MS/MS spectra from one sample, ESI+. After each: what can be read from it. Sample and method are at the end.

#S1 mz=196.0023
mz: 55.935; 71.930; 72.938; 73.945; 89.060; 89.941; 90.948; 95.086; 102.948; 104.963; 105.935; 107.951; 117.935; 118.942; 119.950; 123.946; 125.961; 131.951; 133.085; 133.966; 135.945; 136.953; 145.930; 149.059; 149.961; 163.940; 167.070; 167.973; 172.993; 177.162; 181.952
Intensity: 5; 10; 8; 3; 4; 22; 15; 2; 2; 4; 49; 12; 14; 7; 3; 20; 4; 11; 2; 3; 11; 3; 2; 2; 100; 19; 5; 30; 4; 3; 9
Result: Likely inorganic or metal-containing ion. Retention time: 1435 s. CE 30.

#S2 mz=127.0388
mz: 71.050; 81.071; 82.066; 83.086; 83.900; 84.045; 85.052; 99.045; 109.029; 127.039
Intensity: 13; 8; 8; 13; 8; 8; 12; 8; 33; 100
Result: Tentative composition C6H7O3+. Retention time: 1435 s. CE 30.

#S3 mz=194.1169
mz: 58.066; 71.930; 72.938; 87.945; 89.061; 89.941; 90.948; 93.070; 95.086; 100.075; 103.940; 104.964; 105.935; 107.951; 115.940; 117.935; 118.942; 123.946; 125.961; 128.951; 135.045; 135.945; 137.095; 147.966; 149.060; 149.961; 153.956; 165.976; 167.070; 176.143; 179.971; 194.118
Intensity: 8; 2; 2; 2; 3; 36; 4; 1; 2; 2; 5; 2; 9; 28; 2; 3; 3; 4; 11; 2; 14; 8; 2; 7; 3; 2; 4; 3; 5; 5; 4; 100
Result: Tentative composition C11H16NO2+. Retention time: 1436 s. CE 30.

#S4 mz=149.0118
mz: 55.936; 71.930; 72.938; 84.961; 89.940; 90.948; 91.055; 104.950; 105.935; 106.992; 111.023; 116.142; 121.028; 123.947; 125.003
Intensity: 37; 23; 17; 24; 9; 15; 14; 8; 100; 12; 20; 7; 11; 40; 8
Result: Likely inorganic or metal-containing ion. Retention time: 1436 s. CE 30.

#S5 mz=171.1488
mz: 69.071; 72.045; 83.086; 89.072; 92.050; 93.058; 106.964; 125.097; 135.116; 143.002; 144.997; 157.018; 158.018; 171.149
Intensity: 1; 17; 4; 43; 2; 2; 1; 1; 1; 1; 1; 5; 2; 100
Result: [M+H]+ of C9H18N2O; best candidate, uncertain: 3-Cyclohexyl-1,1-dimethylurea, CN(C)C(=O)NC1CCCCC1. Retention time: 1438 s. CE 30.
Ranked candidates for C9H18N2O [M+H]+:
  3-Cyclohexyl-1,1-dimethylurea, CN(C)C(=O)NC1CCCCC1 (64%)
  not listed (36%)
Annotated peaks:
  m/z 72.045 C3H6NO+ (C6H13N lost)
  m/z 83.086 C6H11+ (C3H8N2O lost)
  m/z 89.072 C3H9N2O+ (C6H10 lost)
  m/z 92.050 C6H6N+ (C3H13NO lost)
  m/z 171.149 C9H19N2O+ precursor

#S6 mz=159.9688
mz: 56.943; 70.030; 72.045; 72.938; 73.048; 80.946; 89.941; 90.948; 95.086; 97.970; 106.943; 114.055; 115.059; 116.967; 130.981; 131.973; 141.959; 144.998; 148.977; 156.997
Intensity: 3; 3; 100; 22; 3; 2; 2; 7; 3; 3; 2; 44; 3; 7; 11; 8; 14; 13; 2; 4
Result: Likely inorganic or metal-containing ion. A better scan would help confirm this. Retention time: 1438 s. CE 30.

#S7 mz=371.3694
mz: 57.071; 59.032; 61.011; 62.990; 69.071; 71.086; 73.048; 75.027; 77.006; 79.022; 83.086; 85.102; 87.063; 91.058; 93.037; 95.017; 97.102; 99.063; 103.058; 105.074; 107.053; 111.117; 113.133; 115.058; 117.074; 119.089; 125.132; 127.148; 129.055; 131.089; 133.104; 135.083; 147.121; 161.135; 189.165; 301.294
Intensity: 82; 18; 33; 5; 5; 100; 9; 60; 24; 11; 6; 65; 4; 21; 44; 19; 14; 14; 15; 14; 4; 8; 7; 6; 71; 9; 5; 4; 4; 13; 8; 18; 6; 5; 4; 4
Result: Small ions: 113.133 C8H17+, 111.117 C8H15+, 97.102 C7H13+, 85.102 C6H13+, 83.086 C6H11+, 71.086 C5H11+. Formula: undetermined. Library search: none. Retention time: 1438 s. CE 30.

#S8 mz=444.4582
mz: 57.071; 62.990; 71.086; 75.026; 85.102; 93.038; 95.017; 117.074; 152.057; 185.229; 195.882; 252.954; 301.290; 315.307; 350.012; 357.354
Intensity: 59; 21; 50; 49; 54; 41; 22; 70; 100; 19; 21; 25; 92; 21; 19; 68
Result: Small ions: 85.102 C6H13+, 71.086 C5H11+. Formula: undetermined. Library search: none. Retention time: 1439 s. CE 30.

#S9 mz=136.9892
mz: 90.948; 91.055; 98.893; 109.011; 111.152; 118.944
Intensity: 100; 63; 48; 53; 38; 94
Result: Likely inorganic or metal-containing ion. A better scan would help confirm this. Retention time: 1439 s. CE 30.

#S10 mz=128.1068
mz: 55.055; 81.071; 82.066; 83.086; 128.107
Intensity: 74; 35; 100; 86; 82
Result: Likely formula C7H13NO ([M+H]+, ion C7H14NO+). Retention time: 1439 s. CE 30.
Ranked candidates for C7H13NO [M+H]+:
  N-Cyclohexylformamide, O=CNC1CCCCC1 (10%)
  Cyclohexanecarboxamide, NC(=O)C1CCCCC1 (4%)
  (NE)-N-(cyclohexylmethylidene)hydroxylamine, ON=CC1CCCCC1 (4%)
  2-hydroxy-4-methylhexanenitrile, CCC(C)CC(O)C#N (3%)
  not listed (79%)
Annotated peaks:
  m/z 55.055 C4H7+ (C3H7NO lost)
  m/z 81.071 C6H9+ (CH5NO lost)
  m/z 82.066 C5H8N+ (C2H6O lost)
  m/z 83.086 C6H11+ (CH3NO lost)
  m/z 128.107 C7H14NO+ precursor

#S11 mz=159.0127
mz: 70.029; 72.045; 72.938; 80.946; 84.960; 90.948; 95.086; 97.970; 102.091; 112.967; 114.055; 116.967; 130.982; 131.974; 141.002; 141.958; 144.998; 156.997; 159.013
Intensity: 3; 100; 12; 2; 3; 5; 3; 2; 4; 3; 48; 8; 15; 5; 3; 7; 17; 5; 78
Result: Likely inorganic or metal-containing ion. A better scan would help confirm this. Retention time: 1440 s. CE 30.

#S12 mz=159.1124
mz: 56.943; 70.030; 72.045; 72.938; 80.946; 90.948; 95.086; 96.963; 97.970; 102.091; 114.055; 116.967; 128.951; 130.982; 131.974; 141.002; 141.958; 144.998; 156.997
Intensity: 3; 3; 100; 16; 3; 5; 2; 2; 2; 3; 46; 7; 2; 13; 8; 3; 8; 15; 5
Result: [M+H]+ of C7H14N2O2; a weak lead is N,N-dimethylmorpholine-4-carboxamide, CN(C)C(=O)N1CCOCC1 or something close to it. Retention time: 1441 s. CE 30.
Ranked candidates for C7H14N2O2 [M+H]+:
  N,N-dimethylmorpholine-4-carboxamide, CN(C)C(=O)N1CCOCC1 (48%)
  not listed (52%)
Annotated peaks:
  m/z 72.045 C3H6NO+ (C4H9NO lost)
  m/z 114.055 C5H8NO2+ (C2H7N lost)

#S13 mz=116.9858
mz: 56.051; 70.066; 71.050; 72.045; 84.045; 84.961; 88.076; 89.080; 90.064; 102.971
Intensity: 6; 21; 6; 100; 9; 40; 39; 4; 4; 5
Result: Losses from the precursor: CH4O to 84.961. Formula: undetermined. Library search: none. Retention time: 1441 s. CE 30.

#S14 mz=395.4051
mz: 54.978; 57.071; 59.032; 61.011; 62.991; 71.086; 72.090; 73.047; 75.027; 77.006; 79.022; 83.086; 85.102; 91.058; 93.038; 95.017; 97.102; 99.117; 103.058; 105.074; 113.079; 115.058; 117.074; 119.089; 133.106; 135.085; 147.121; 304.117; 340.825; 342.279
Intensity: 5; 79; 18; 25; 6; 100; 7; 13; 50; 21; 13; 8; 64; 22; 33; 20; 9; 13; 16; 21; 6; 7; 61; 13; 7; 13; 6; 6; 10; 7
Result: Small ions: 99.117 C7H15+, 97.102 C7H13+, 85.102 C6H13+, 83.086 C6H11+, 71.086 C5H11+. Formula: undetermined. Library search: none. Retention time: 1441 s. CE 30.

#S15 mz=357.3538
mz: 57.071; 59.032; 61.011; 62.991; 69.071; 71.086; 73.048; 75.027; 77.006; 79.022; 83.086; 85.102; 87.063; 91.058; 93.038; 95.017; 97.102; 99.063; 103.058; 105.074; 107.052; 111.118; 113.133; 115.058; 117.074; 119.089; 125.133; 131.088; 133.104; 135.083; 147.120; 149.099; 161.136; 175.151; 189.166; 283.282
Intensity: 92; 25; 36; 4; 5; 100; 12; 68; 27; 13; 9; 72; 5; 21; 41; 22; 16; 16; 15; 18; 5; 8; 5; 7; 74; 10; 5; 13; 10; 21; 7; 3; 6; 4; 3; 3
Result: Small ions: 125.133 C9H17+, 111.118 C8H15+, 97.102 C7H13+, 85.102 C6H13+, 83.086 C6H11+, 71.086 C5H11+. Formula: undetermined. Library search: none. Retention time: 1441 s. CE 30.

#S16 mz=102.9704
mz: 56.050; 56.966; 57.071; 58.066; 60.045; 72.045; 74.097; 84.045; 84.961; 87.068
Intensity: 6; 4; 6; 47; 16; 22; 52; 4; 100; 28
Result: Losses from the precursor: H2O to 84.961. Formula: undetermined. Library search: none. Retention time: 1442 s. CE 30.

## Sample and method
Organism or sample type: Homo sapiens
Mass spectrometer: Agilent 6545 QTOF
Material: breast cancer cells
Extract: 80% methanol
Genotype: KDM2B knockdown (shKDM2B)
Strain: MDA-MB-231
Run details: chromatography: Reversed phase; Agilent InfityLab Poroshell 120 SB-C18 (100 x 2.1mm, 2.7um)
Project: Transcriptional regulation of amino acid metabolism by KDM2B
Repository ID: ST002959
